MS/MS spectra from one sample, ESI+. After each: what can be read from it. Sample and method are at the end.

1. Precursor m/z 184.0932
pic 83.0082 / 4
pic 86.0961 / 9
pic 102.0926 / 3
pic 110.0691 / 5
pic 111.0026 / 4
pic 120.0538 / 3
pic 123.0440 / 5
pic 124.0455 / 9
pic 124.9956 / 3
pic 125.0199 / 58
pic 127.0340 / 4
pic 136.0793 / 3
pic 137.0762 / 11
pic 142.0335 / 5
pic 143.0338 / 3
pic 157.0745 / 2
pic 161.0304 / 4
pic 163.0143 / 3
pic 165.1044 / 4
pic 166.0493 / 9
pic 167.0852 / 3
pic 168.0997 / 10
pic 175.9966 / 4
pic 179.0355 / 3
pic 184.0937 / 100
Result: Ion C7H15NNaO3+, likely [M+Na]+ of C7H15NO3; structure open. Another ion of the same compound would help confirm this. RT 0.3 min.
Annotated peaks: m/z 86.0961 C5H12N+ (loss of C2H3NaO3); m/z 125.0199 C4H6NaO3+ (loss of C3H9N); m/z 184.0937 C7H15NNaO3+ precursor

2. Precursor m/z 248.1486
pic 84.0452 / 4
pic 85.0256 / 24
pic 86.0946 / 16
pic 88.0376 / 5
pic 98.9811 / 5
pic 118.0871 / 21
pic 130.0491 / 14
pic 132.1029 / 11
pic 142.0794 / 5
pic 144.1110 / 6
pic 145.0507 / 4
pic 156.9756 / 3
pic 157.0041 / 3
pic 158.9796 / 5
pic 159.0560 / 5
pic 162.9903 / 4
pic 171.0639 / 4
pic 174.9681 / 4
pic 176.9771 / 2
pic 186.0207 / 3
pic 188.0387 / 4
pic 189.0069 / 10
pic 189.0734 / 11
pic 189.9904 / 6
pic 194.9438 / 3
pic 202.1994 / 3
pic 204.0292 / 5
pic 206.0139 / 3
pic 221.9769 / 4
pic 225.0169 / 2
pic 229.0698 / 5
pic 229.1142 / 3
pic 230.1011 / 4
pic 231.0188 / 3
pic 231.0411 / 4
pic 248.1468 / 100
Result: Tentative composition C11H22NO5+. RT 0.5 min.

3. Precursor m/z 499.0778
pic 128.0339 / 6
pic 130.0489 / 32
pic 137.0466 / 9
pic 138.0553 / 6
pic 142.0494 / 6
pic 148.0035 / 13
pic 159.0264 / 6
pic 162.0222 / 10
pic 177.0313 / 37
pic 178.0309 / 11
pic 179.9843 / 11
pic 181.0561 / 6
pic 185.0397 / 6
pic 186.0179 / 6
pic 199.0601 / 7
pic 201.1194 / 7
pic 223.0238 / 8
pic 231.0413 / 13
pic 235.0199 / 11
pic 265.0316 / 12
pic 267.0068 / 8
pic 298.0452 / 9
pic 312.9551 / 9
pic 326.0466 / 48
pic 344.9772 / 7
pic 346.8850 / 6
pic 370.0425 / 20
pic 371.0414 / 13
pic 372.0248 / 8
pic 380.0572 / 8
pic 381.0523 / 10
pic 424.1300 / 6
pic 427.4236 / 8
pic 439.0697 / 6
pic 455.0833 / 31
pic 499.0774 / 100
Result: Precursor loses CO2 to 455.0833. Small ions: 142.0494 C6H8NO3+, 128.0339 C5H6NO3+. RT 0.8 min.

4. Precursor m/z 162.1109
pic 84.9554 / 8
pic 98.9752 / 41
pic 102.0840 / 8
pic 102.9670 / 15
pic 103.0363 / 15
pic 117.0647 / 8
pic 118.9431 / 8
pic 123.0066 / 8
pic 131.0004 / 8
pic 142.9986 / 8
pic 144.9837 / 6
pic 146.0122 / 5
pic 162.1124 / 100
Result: Tentative composition C7H16NO3+. This scan alone may not settle the call. RT 1.0 min.

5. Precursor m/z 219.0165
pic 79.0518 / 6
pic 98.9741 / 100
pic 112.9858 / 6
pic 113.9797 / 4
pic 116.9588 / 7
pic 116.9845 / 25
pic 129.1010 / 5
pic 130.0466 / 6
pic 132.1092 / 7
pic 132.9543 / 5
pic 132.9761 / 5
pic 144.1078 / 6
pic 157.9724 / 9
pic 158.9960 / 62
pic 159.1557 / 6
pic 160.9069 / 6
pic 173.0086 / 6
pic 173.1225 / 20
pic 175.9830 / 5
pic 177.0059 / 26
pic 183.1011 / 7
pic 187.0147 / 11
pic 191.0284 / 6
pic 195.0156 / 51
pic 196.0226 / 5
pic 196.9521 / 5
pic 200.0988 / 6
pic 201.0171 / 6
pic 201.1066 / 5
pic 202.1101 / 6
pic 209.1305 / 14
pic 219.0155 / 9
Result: Likely metal adduct ion. RT 1.0 min.

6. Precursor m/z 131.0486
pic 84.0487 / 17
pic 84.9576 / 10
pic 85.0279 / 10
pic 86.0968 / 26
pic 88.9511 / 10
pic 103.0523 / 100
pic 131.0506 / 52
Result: Precursor loses CO to 103.0523. RT 1.1 min.

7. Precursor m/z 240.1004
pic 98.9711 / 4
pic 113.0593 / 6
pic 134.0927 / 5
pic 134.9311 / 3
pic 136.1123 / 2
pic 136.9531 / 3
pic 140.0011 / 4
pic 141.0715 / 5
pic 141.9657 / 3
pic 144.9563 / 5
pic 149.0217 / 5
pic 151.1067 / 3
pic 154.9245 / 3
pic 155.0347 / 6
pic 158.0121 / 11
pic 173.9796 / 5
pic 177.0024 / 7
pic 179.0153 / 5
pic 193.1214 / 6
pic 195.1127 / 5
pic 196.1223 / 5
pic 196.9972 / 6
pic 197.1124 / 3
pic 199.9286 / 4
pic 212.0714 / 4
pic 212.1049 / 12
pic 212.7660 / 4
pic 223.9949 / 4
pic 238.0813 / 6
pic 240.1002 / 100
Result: Precursor loses CO to 212.1049. Small ions: 136.1123 C9H14N+. RT 1.9 min.

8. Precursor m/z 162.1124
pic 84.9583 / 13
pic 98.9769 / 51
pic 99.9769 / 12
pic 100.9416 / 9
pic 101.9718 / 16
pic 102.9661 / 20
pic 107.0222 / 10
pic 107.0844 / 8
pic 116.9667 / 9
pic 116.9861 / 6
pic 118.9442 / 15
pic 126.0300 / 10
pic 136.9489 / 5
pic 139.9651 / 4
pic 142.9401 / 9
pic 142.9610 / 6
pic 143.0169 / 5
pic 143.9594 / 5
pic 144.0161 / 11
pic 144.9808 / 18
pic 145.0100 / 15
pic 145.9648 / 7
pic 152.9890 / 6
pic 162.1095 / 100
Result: Likely inorganic or metal-containing ion. This scan alone may not settle the call. RT 2.2 min.

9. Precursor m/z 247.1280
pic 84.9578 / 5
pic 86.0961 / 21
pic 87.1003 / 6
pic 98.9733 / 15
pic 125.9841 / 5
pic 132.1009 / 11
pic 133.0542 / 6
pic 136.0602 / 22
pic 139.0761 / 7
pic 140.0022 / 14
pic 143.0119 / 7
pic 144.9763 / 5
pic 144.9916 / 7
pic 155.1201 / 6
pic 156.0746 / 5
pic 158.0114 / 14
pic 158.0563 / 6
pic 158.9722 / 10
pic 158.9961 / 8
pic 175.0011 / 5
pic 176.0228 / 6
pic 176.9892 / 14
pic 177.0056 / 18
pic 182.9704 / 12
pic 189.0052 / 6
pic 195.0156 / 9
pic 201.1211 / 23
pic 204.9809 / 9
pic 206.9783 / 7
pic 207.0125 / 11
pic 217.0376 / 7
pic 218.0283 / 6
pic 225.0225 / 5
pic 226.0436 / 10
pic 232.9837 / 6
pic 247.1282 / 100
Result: Tentative composition C10H19N2O5+. This scan alone may not settle the call. RT 3.0 min.

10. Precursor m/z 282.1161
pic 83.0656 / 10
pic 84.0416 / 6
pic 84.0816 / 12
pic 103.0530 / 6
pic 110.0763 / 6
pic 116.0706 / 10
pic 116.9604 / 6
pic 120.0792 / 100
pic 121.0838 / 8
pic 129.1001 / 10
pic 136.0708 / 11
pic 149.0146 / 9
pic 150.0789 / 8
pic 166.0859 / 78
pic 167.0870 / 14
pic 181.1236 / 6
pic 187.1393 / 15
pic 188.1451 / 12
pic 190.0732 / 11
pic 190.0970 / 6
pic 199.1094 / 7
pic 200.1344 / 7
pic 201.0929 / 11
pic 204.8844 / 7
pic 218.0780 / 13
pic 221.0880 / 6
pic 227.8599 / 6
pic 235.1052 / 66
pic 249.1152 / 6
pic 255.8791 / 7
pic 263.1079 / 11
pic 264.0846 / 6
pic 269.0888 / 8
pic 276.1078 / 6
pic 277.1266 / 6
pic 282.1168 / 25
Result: Small ions: 116.0706 C5H10NO2+, 84.0816 C5H10N+. Candidate ion formulas, none certain: C10H20NO8+ 0.11. RT 3.2 min.

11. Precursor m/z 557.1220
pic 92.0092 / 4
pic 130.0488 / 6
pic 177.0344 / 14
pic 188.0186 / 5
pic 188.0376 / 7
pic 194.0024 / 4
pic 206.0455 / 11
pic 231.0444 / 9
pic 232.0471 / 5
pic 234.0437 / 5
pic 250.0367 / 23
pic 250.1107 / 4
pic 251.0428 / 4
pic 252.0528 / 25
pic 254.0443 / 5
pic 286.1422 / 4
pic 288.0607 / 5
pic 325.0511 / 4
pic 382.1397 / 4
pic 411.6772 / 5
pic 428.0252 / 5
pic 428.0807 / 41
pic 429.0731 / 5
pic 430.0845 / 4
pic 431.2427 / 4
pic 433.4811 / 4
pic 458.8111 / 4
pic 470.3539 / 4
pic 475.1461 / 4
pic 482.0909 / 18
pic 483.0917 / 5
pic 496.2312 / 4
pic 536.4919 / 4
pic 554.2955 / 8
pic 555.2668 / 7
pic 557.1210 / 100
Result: Precursor loses C2H5NO2 to 482.0909, C5H7NO3 to 428.0807. RT 3.2 min.

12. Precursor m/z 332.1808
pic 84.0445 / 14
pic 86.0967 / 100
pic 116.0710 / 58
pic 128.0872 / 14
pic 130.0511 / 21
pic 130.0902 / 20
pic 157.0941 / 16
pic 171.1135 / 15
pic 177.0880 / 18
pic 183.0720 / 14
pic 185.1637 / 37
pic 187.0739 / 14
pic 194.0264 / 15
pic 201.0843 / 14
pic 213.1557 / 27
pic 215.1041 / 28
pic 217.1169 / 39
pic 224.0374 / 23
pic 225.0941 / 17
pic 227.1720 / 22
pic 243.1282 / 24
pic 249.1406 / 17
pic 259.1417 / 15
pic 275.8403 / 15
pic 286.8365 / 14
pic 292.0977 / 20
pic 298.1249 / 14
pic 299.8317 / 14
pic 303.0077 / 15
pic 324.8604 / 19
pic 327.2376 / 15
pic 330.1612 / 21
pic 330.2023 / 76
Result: Small ions: 116.0710 C5H10NO2+, 86.0967 C5H12N+, 84.0445 C4H6NO+. Commonly read as 86.0967 (leucine or isoleucine immonium), though other structures fit. RT 3.3 min.

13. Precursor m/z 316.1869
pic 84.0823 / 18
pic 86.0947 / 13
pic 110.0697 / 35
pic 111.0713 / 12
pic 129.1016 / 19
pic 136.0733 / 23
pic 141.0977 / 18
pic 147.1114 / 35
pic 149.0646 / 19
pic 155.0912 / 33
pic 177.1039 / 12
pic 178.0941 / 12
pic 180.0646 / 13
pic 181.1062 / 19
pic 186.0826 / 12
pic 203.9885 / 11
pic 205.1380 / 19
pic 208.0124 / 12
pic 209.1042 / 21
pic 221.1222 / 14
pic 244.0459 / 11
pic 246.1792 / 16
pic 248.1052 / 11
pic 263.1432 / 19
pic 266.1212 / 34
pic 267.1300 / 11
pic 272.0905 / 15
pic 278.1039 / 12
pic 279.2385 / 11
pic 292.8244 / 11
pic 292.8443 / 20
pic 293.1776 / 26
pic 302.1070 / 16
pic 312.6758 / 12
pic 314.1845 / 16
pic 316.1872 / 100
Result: Tentative composition C14H26N3O5+. The call may need more than this one scan. Much of the strong signal is not assigned to this ion. RT 3.3 min.

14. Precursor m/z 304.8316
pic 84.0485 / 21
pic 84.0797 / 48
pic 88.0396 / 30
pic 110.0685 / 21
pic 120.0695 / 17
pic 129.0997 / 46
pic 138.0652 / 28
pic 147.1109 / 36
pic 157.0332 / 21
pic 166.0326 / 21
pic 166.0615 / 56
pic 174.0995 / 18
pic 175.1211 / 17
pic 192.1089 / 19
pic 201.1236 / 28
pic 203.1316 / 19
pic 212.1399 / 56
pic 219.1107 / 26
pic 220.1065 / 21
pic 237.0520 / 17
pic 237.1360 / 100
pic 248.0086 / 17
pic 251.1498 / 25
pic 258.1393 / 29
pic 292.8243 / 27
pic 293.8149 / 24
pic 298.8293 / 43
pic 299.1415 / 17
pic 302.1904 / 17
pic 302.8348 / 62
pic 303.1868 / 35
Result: Small ions: 88.0396 C3H6NO2+, 84.0797 C5H10N+. Commonly read as 84.0797 (lysine or pipecolate immonium), though other structures fit. RT 3.4 min.

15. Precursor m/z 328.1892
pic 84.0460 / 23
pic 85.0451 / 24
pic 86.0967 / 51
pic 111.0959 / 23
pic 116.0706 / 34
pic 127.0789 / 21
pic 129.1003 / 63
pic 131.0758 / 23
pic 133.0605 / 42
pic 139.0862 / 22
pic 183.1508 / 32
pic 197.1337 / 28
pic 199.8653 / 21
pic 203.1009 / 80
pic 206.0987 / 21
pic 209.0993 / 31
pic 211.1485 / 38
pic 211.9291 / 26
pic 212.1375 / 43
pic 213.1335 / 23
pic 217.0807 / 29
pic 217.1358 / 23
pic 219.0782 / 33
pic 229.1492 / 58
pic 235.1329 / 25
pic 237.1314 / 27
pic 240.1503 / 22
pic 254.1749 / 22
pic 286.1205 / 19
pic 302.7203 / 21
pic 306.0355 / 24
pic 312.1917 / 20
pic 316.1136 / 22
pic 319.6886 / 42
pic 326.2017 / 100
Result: Small ions: 116.0706 C5H10NO2+, 86.0967 C5H12N+. Commonly read as 86.0967 (leucine or isoleucine immonium), though other structures fit. RT 3.5 min.

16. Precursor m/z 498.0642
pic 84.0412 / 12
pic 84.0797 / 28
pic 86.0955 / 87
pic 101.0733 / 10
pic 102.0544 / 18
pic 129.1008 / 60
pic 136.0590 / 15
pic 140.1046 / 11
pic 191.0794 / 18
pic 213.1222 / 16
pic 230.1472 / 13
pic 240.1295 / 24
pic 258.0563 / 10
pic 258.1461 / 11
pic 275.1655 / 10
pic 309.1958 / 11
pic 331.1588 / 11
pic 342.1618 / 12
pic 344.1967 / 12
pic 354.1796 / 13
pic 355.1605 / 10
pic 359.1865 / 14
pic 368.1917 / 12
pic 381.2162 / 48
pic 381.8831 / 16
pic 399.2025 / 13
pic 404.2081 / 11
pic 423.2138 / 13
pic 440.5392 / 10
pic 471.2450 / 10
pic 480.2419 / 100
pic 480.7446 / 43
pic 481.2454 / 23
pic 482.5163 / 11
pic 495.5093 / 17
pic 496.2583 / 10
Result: Small ions: 102.0544 C4H8NO2+, 86.0955 C5H12N+, 84.0797 C5H10N+. Commonly read as 86.0955 (leucine or isoleucine immonium), 84.0797 (lysine or pipecolate immonium), though other structures fit. RT 3.6 min.

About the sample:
Species: Mus musculus
Acquired on: maXis
Health: autism spectrum disorder model
Dataset: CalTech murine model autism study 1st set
